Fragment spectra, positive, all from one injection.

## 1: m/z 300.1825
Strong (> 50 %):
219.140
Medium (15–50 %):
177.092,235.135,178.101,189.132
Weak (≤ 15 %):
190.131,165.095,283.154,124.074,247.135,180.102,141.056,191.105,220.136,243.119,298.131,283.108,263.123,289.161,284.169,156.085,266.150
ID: Best ion formula, uncertain: C15H26NO5+. A better scan would help confirm this. Confidence 0.80. Eluted at 3.3 min.
Fragment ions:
- 283.154: C15H23O5+ (NH3 lost)
- 247.135: C15H19O3+ (2 H2O + NH3 lost)
- 235.135: C14H19O3+ (CH7NO2 lost)
- 219.140: C14H19O2+ (CH7NO3 lost)
- 191.105: C12H15O2+ (C3H11NO3 lost)
- 180.102: C10H14NO2+ (C5H12O3 lost)
- 141.056: C7H9O3+ (C8H17NO2 lost)
- 124.074: C7H10NO+ (C8H16O4 lost)

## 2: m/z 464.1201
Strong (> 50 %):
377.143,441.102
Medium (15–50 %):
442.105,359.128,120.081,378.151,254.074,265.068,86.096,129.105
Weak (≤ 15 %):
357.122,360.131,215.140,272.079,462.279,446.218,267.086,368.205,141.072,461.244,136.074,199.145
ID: Small ions: 86.096 C5H12N+. Formula: undetermined. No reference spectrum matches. Eluted at 3.2 min.

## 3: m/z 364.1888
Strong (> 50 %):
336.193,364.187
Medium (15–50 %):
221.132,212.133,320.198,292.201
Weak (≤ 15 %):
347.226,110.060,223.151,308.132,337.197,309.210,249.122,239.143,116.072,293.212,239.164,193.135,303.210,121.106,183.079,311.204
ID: Best ion formula, uncertain: C18H26N3O5+. A better scan would help confirm this. Confidence 0.86. Eluted at 3.6 min.
Fragment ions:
- 364.187: precursor
- 336.193: C17H26N3O4+ (CO lost)
- 320.198: C17H26N3O3+ (CO2 lost)
- 292.201: C16H26N3O2+ (C2O3 lost)
- 249.122: C13H17N2O3+ (C5H9NO2 lost)
- 239.164: C14H23O3+ (C4H3N3O2 lost)
- 239.143: C17H19O+ (CH7N3O4 lost)
- 221.132: C17H17+ (CH9N3O5 lost)
- 193.135: C11H17N2O+ (C7H9NO4 lost)
- 116.072: C5H10NO2+
- 110.060: C6H8NO+

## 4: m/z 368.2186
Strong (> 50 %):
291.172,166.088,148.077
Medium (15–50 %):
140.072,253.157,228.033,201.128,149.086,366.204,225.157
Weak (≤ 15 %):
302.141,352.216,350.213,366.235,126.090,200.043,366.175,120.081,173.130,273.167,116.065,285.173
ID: Best ion formula, uncertain: C18H30N3O5+. A better scan would help confirm this. Eluted at 3.0 min.

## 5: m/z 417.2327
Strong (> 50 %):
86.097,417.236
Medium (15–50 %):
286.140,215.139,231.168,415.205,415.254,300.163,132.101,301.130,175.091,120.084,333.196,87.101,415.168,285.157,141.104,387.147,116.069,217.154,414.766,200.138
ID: Likely formula C18H32N4O7 ([M+H]+, ion C18H33N4O7+). A better scan would help confirm this. Confidence 0.74. Eluted at 2.4 min.
Fragment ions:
- 417.236: precursor
- 286.140: C12H20N3O5+ (C6H13NO2 lost)
- 231.168: C11H23N2O3+ (C7H10N2O4 lost)
- 217.154: C10H21N2O3+
- 215.139: C10H19N2O3+
- 200.138: C9H18N3O2+
- 141.104: C7H13N2O+
- 132.101: C6H14NO2+
- 86.097: C5H12N+

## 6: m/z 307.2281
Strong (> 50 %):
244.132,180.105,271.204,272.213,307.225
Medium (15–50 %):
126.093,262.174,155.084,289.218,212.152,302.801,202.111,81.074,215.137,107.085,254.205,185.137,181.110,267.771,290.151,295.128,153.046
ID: Best ion formula, uncertain: C19H31O3+. A better scan would help confirm this. Much of the strong signal is not assigned to this ion. Eluted at 3.4 min.

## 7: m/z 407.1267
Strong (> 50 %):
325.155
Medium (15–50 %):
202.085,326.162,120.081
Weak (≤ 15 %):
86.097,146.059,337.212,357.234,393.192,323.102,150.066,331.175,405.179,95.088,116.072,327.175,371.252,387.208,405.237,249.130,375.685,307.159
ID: Small ions: 120.081 C8H10N+, 116.072 C5H10NO2+, 86.097 C5H12N+. Tentative formulas, best first: C19H23N2O6S+ 0.14. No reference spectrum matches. Eluted at 3.2 min.

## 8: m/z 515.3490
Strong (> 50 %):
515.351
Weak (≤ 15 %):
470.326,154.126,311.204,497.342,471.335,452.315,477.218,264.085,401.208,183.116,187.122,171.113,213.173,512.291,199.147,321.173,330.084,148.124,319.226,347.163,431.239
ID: Neutral losses: CH3NO to 470.326. Formula: undetermined. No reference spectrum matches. Eluted at 3.8 min.

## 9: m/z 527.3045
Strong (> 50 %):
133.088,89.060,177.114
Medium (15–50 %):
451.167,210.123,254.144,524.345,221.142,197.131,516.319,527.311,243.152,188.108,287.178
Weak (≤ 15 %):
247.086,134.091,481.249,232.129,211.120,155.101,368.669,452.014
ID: Small ions: 89.060 C4H9O2+. Formula: undetermined. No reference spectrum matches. Eluted at 3.9 min.

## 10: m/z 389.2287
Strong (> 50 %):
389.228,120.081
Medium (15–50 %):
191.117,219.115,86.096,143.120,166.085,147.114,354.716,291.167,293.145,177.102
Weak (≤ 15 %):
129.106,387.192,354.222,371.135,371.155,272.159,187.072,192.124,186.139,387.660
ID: Small ions: 120.081 C8H10N+, 86.096 C5H12N+. Formula: undetermined. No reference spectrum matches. Eluted at 3.1 min.

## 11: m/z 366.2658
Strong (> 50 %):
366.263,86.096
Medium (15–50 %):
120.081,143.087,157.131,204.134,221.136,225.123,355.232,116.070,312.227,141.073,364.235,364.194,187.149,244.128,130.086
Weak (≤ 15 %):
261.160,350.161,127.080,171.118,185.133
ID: Small ions: 116.070 C5H10NO2+, 86.096 C5H12N+. Formula: undetermined. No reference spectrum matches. Eluted at 2.4 min.

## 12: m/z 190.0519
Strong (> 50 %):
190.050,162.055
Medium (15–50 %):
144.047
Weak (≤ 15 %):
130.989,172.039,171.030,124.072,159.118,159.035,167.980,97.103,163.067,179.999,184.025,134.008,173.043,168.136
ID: Composition C10H8NO3+; not identified further. A better scan would help confirm this. Eluted at 3.2 min.

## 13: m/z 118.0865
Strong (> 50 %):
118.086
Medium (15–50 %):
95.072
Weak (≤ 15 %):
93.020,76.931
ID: Best ion formula, uncertain: C5H12NO2+. Eluted at 2.7 min.

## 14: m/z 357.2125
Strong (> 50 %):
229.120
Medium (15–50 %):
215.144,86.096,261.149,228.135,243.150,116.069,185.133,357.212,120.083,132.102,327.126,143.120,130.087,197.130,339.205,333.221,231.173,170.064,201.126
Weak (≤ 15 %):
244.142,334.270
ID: Small ions: 116.069 C5H10NO2+, 86.096 C5H12N+. Tentative formulas, best first: C16H29N4O5+ 0.24. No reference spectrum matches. Eluted at 2.4 min.

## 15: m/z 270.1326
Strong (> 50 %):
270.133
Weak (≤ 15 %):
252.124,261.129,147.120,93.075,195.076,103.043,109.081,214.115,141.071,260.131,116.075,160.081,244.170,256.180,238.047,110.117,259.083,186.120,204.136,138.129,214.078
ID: Best ion formula, uncertain: C11H21NNaO5+. Another ion of the same compound would help confirm this. Eluted at 2.6 min.

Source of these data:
Species: Mus musculus
Mass spectrometer: maXis
Health: NASH, obese, no b or t cells
Extract: ethanol-water (9:1)
Material: feces
Time: 6 months
Treatment: high-fat diet
Method: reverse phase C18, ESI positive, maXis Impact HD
Antibiotics: none
Strain: C57Bl/6
Project: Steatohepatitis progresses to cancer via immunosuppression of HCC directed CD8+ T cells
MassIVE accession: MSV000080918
